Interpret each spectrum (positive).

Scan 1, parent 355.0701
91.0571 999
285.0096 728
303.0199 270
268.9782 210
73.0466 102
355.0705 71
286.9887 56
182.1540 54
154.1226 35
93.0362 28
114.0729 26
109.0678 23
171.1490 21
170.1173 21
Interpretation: Likely siloxane background ion. Estimated probability 0.95. tR 5.3 min.

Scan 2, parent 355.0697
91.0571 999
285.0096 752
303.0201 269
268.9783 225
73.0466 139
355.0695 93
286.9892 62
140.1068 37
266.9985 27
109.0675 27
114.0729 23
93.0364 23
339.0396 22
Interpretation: Likely siloxane background ion. Estimated probability 0.95. tR 5.3 min.

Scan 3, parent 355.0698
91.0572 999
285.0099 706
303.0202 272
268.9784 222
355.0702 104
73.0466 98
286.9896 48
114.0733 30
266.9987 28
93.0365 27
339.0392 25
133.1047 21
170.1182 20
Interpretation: Likely siloxane background ion. Estimated probability 0.95. tR 5.5 min.

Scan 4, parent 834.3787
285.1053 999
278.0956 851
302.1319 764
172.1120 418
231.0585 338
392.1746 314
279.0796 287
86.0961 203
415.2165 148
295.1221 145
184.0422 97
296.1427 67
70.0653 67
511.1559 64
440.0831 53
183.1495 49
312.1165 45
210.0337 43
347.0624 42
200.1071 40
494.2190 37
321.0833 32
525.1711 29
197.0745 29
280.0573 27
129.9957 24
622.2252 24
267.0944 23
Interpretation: By mass alone: 172.1120 C12H14N+, 86.0961 C5H12N+, 70.0653 C4H8N+. tR 5.7 min.

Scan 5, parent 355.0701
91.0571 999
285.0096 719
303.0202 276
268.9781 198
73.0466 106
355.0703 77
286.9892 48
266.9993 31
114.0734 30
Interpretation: Likely siloxane background ion. Estimated probability 0.95. tR 5.7 min.

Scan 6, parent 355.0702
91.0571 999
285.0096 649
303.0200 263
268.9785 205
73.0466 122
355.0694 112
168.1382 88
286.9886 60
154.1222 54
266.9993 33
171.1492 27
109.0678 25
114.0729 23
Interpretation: Likely siloxane background ion. Estimated probability 0.95. tR 5.8 min.

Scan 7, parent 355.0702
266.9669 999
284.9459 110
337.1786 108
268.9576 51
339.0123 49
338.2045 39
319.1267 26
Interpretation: Likely siloxane background ion. This scan alone may not settle the call. Estimated probability 0.93. tR 5.8 min.

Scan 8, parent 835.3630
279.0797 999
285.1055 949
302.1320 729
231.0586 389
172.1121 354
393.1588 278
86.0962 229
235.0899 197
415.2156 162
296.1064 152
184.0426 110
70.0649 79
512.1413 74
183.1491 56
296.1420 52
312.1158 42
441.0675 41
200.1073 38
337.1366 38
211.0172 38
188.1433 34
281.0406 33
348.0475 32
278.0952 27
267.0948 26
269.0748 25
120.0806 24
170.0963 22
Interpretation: By mass alone: 172.1121 C12H14N+, 86.0962 C5H12N+, 70.0649 C4H8N+. tR 5.9 min.

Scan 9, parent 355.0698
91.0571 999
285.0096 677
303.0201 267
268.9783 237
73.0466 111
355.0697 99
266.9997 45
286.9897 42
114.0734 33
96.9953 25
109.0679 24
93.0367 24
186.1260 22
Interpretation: Likely siloxane background ion. Estimated probability 0.95. tR 6.0 min.

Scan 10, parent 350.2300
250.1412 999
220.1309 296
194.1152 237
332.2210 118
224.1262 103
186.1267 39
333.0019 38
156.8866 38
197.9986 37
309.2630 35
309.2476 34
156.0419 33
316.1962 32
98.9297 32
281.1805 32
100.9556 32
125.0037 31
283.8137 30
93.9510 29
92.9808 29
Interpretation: Best ion formula, uncertain: C18H33NNaO4+. Estimated probability 0.81. tR 6.0 min.
Peak formulas, by exact mass: m/z 250.1412 C12H21NNaO3+ | m/z 224.1262 C10H19NNaO3+ | m/z 220.1309 C11H19NNaO2+ | m/z 194.1152 C9H17NNaO2+

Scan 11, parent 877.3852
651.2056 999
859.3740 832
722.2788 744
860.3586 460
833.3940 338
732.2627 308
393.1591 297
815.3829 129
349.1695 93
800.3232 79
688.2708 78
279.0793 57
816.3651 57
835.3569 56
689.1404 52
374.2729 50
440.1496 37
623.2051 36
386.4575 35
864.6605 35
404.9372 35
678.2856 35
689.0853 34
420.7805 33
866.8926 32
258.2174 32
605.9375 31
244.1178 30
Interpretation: Neutral losses: NH3 to 860.3586, H2O to 859.3740, CO2 to 833.3940. tR 6.1 min.

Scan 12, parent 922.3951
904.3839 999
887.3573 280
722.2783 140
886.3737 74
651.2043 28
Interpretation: Neutral losses: H2O to 904.3839, H2O + NH3 to 887.3573. tR 6.2 min.

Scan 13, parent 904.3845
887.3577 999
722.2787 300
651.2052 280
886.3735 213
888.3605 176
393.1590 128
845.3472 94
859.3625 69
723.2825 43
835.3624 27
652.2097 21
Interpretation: Neutral losses: NH3 to 887.3577, H2O to 886.3735. tR 6.2 min.

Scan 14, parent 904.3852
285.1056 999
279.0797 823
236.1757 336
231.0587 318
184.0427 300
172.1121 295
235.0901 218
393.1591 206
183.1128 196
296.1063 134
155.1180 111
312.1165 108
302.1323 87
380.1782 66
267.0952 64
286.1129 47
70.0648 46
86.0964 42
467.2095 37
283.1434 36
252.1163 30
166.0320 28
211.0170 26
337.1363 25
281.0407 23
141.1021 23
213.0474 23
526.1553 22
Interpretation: By mass alone: 172.1121 C12H14N+, 155.1180 C8H15N2O+. tR 6.3 min.

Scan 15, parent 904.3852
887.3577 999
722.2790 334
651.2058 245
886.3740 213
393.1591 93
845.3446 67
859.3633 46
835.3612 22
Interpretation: Neutral losses: NH3 to 887.3577, H2O to 886.3740. tR 6.3 min.

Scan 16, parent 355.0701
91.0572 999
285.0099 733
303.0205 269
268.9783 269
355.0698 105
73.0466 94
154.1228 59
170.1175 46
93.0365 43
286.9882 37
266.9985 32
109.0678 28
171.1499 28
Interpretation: Likely siloxane background ion. Estimated probability 0.95. tR 6.3 min.

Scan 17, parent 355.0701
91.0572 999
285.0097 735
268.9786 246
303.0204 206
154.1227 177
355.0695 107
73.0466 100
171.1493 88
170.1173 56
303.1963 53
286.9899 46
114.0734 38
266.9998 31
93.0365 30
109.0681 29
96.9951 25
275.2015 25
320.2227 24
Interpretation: Likely siloxane background ion. Estimated probability 0.95. tR 6.3 min.

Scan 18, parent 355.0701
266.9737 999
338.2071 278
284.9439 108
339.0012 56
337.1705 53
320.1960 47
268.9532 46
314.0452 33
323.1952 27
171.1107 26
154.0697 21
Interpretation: Likely siloxane background ion. This scan alone may not settle the call. Estimated probability 0.93. tR 6.3 min.

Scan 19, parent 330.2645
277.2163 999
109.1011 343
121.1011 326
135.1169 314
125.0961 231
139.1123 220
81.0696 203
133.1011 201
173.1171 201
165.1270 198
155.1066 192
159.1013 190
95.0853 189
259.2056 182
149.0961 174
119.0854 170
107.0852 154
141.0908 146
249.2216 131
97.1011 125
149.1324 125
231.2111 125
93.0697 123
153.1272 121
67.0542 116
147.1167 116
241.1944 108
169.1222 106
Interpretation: Likely formula C18H32O4 ([M+NH4]+, ion C18H36NO4+). Estimated probability 0.72. tR 6.4 min.
Peak formulas, by exact mass: m/z 277.2163 C18H29O2+ | m/z 259.2056 C18H27O+ | m/z 249.2216 C17H29O+ | m/z 241.1944 C18H25+ | m/z 231.2111 C17H27+ | m/z 173.1171 C9H17O3+ | m/z 169.1222 C10H17O2+ | m/z 165.1270 C11H17O+ | m/z 159.1013 C8H15O3+ | m/z 155.1066 C9H15O2+ | m/z 153.1272 C10H17O+ | m/z 149.1324 C11H17+ | m/z 149.0961 C10H13O+ | m/z 147.1167 C11H15+ | m/z 141.0908 C8H13O2+ | m/z 139.1123 C9H15O+ | m/z 135.1169 C10H15+ | m/z 133.1011 C10H13+ | m/z 125.0961 C8H13O+ | m/z 121.1011 C9H13+ | m/z 119.0854 C9H11+ | m/z 109.1011 C8H13+ | m/z 107.0852 C8H11+ | m/z 97.1011 C7H13+ | m/z 95.0853 C7H11+ | m/z 93.0697 C7H9+ | m/z 81.0696 C6H9+ | m/z 67.0542 C5H7+

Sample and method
Species: Cyanobacteria
Instrument: LTQ Orbitrap Elite
Preparation in this study: LTQ Orbitrap Elite, high-resolution Orbitrap readout; targeted and DDA MS2 and MS3 with HCD and CID fragmentation.
Material: toronamide
Method: MS2 CID and HCD
Run type: standard
Data set: Toronamide high-resolution MS2 and MS3
